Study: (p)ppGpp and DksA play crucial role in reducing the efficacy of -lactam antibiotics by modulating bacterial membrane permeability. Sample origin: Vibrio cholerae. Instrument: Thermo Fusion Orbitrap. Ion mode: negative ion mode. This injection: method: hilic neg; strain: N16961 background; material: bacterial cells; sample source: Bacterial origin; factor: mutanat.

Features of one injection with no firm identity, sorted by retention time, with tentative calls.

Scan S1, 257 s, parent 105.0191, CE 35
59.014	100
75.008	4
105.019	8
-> Ion formula C3H5O4-; adduct and structure open. Confidence 1.00.
Peak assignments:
m/z 105.019 C3H5O4- precursor
m/z 75.008 C2H3O3- (loss of CH2O)
m/z 59.014 C2H3O2- (loss of CH2O2)

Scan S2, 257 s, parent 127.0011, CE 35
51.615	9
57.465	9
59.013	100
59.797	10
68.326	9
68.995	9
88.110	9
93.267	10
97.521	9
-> [M+Na-2H]- of C3H6O4; best candidate, uncertain: Glyceric acid, O=C(O)C(O)CO. This ion alone may not settle the call. Confidence 0.67.
Peak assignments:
m/z 68.995 CH2NaO2- (loss of C2H2O2)
m/z 59.013 C2H3O2- (loss of CHNaO2)

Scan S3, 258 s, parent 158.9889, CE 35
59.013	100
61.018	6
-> Tentative formulas, best first: C3H8ClO3S- (score 0.11, explains 60%).

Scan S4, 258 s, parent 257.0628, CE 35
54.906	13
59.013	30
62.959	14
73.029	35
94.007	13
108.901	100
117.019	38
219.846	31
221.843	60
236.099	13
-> Ion formula C8H15ClNO6-; adduct and structure open. The selected precursor is its M+1 isotope peak. The spectrum may be mixed.

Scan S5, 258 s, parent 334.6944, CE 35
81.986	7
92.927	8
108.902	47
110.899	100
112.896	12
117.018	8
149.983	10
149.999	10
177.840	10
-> Likely inorganic or metal-containing ion. Confidence 0.80.

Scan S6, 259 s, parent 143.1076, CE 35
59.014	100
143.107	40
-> Ion C8H15O2-, likely [M-H]- of C8H16O2; structure open. This scan alone may not settle the call. Confidence 0.76.
Structure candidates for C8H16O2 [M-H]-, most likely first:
Hexyl acetate, CCCCCCOC(C)=O (0.22)
something else (0.78)
Peak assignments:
m/z 143.107 C8H15O2- precursor
m/z 59.014 C2H3O2- (loss of C6H12)

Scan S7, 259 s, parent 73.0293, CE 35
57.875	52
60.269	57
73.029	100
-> Ion formula C3H5O2-; adduct and structure open. May be an in-source fragment. Some main peaks are unassigned, so the spectrum may be mixed.

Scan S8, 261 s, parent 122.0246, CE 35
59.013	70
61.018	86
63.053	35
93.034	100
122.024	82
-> Ion formula C6H4NO2-; adduct and structure open. This scan alone may not settle the call.

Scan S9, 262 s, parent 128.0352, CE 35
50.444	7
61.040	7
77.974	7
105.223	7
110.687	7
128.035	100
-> Ion formula C5H6NO3-; adduct and structure open. This scan alone may not settle the call.

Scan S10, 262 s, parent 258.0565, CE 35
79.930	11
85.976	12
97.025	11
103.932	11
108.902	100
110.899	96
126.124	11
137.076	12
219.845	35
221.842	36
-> Ion formula C8H15ClNO6-; adduct and structure open. The selected precursor is its M+2 isotope peak.

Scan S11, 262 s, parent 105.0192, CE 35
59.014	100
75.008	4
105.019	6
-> Ion formula C3H5O4-; adduct and structure open. Confidence 1.00.
Peak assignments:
m/z 105.019 C3H5O4- precursor
m/z 59.014 C2H3O2- (loss of CH2O2)

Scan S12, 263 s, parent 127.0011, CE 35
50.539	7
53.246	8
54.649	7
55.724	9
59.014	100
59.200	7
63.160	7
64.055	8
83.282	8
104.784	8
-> [M+Na-2H]- of C3H6O4; best candidate, uncertain: Glyceric acid, O=C(O)C(O)CO. This ion alone may not settle the call. Confidence 0.69.
Peak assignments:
m/z 59.014 C2H3O2- (loss of CHNaO2)

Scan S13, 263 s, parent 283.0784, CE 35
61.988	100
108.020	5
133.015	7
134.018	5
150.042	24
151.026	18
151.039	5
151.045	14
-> Tentative composition C8H15N2O9-. This scan alone may not settle the call. Confidence 0.71. The spectrum may be mixed.

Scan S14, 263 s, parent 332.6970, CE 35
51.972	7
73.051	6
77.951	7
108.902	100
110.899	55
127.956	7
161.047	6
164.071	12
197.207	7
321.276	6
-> Likely inorganic or metal-containing ion. This scan alone may not settle the call. Confidence 0.78.

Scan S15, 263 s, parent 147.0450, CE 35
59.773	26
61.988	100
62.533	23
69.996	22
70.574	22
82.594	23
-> Tentative composition C9H7O2-. This scan alone may not settle the call. Some main peaks are unassigned, so the spectrum may be mixed.
